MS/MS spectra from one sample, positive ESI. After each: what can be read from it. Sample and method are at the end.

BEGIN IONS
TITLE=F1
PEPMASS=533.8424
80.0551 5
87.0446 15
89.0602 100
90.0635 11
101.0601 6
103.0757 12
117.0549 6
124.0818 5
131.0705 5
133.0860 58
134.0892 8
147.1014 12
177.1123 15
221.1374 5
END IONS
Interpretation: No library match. No formula scored well. Fragments with one fitting formula: 147.1014 C7H15O3+, 133.0860 C6H13O3+, 131.0705 C6H11O3+, 117.0549 C5H9O3+, 103.0757 C5H11O2+, 101.0601 C5H9O2+, 89.0602 C4H9O2+, 87.0446 C4H7O2+. Commonly read as 133.0860 (polyethylene glycol unit), 89.0602 (polyethylene glycol unit), though other structures fit. Retention 385 s.

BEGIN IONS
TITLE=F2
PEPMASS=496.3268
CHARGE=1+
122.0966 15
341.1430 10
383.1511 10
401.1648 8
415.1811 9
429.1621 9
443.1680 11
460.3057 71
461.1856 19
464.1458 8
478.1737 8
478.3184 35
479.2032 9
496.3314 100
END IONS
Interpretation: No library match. Candidate ion formulas, none certain: C27H46NO7+ (score 0.75, explains 38%). If right, neutral C27H45NO7, [M+H]+. Under C27H46NO7+: fragments: 478.3184 C27H44NO6+, 460.3057 C27H42NO5+, 122.0966 C8H12N+. Mass differences fit H2O to 478.3184, 2 H2O to 460.3057. Retention 386 s.

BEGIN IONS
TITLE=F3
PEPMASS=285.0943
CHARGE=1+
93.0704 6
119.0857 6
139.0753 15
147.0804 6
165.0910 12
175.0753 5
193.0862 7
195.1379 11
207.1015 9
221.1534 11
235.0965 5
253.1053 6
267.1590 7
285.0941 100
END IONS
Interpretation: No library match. No formula scored well. Fragments with one fitting formula: 147.0804 C10H11O+, 119.0857 C9H11+, 93.0704 C7H9+. Retention 387 s.

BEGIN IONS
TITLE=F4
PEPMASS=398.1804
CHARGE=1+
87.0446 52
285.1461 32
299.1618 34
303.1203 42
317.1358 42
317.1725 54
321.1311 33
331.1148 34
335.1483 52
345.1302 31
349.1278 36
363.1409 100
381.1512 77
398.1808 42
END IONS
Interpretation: Best ion formula, uncertain: C19H28NO8+. Another ion of the same compound would help confirm this. Retention 387 s.

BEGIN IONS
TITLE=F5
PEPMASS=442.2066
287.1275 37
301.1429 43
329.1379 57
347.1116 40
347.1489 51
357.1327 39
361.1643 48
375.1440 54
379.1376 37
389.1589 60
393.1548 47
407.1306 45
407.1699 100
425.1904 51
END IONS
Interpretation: Ion C21H32NO9+, likely [M+NH4]+ of C21H28O9; structure open. Retention 391 s.

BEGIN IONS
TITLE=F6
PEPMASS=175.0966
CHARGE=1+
83.0497 18 C5H7O+ (C3H8O3 lost)
97.0651 13 C6H9O+ (C2H6O3 lost)
111.0442 79 C6H7O2+ (C2H8O2 lost)
115.0755 100 C6H11O2+ from *CCCCC(=O)OC
119.0856 3
129.0546 62 C6H9O3+ (C2H6O lost)
133.0647 2
134.0681 7
143.0701 28 C7H11O3+ (CH4O lost)
147.0803 3
161.0807 27 C7H13O4+ (CH2 lost)
END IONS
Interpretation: Likely Dimethyl adipate, COC(=O)CCCCC(=O)OC (C8H14O4, [M+H]+). Likely class: Fatty Acyls. Confidence 0.75. Retention 392 s.
Chance of each structure for C8H14O4 [M+H]+: Dimethyl adipate, COC(=O)CCCCC(=O)OC 0.75; something else 0.25

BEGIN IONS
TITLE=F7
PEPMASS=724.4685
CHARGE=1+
81.0705 6 C6H9+
87.0447 19 C4H7O2+
89.0602 100 C4H9O2+
99.0446 6 C5H7O2+
99.0808 17 C6H11O+
109.0649 6 C7H9O+
133.0860 92 C6H13O3+
143.1067 8 C8H15O2+
177.1122 26 C8H17O4+
231.1580 9
287.1390 37
288.1428 25
692.3116 15
707.4393 11
END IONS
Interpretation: Ion C32H70NO16+, likely [M+NH4]+ of C32H66O16; structure open. Likely class: Organooxygen compounds. Confidence 0.75. Retention 393 s.

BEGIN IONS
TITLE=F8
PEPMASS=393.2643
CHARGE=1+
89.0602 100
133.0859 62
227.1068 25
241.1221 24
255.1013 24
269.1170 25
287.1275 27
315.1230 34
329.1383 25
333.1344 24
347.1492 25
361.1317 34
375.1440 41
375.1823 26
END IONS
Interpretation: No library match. No formula scored well. Fragments with one fitting formula: 133.0859 C6H13O3+, 89.0602 C4H9O2+. Commonly read as 133.0859 (polyethylene glycol unit), 89.0602 (polyethylene glycol unit), though other structures fit. Retention 395 s.

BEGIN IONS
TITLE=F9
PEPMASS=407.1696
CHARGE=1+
241.1222 16 C16H17O2+
269.1172 20 C17H17O3+
283.1327 21 C18H19O3+
301.1435 18 C18H21O4+
311.1279 19 C19H19O4+ (C2H8O4 lost)
315.1237 16 C18H19O5+ (C3H8O3 lost)
329.1388 26 C19H21O5+ (C2H6O3 lost)
343.1541 19 C20H23O5+ (CH2O2 + H2O lost)
347.1506 18 C19H23O6+ (C2H4O2 lost)
357.1343 15 C20H21O6+ (CH6O2 lost)
361.1654 15 C20H25O6+ (CH2O2 lost)
375.1490 23
389.1605 30 C21H25O7+ (H2O lost)
407.1701 100 precursor
END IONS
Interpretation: Best ion formula, uncertain: C21H27O8+. Confidence 0.88. Retention 395 s.

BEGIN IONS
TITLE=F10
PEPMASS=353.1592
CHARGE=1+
201.0908 34 C13H13O2+
215.1066 48 C14H15O2+
229.1221 46 C15H17O2+
243.1013 34 C15H15O3+
257.1167 42
261.1121 35 C15H17O4+ (C3H8O3 lost)
275.1273 64
289.1430 41
293.1388 35 C16H21O5+ (C2H4O2 lost)
303.1226 41 C17H19O5+ (CH6O2 lost)
307.1537 34 C17H23O5+ (CH2O2 lost)
321.1349 41 C17H21O6+ (CH4O lost)
335.1486 64
353.1589 100 precursor
END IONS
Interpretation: Ion C18H25O7+, likely [M+H]+ of C18H24O7; structure open. Confidence 0.94. Retention 395 s.

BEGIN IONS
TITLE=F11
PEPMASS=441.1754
75.0447 73 C3H7O2+
97.0652 31 C6H9O+
99.0809 32 C6H11O+
113.0599 34 C6H9O2+
115.0756 82 C6H11O2+
117.0912 41 C6H13O2+
133.0860 100 C6H13O3+
173.1172 53 C9H17O3+
191.1277 39 C9H19O4+
285.1119 30
345.1336 34 C19H21O6+ (C2H8O4 lost)
363.1433 30
391.1373 27
441.1761 65 precursor
END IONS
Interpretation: Ion C21H29O10+, likely [M+H]+ of C21H28O10; structure open. Confidence 0.83. Retention 397 s.

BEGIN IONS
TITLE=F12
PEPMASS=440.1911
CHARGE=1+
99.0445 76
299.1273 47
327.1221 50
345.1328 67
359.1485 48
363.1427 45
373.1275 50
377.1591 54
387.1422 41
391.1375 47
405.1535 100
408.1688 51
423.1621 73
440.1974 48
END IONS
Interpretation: Composition C21H30NO9+; not identified further. Retention 398 s.

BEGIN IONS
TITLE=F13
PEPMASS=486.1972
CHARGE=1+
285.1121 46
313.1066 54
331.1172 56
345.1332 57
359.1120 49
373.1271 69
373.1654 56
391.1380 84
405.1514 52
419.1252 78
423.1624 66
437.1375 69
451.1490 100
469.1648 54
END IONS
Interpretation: Composition C22H32NO11+; not identified further. Retention 399 s.

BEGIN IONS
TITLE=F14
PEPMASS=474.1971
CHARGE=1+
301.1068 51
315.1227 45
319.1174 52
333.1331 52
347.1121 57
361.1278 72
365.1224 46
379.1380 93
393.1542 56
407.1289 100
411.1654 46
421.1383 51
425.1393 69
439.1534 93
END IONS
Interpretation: Ion C21H32NO11+, likely [M+NH4]+ of C21H28O11; structure open. Retention 401 s.

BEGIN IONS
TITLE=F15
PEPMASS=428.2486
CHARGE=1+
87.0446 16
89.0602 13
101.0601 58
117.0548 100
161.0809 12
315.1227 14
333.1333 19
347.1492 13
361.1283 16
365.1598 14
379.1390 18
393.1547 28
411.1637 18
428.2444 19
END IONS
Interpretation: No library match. Candidate ion formulas, none certain: C18H38NO10+ (score 0.13, explains 34%). Fragments with one fitting formula: 161.0809 C7H13O4+, 117.0548 C5H9O3+, 101.0601 C5H9O2+, 89.0602 C4H9O2+, 87.0446 C4H7O2+. Retention 402 s.

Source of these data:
Study organism: Microbiota
Instrument: Q Exactive
Material: coral reef dissolved organic matter
Method: Q Exactive
Study: 190325 TX CU18 MCSMAC MeOH H20 FA
Repository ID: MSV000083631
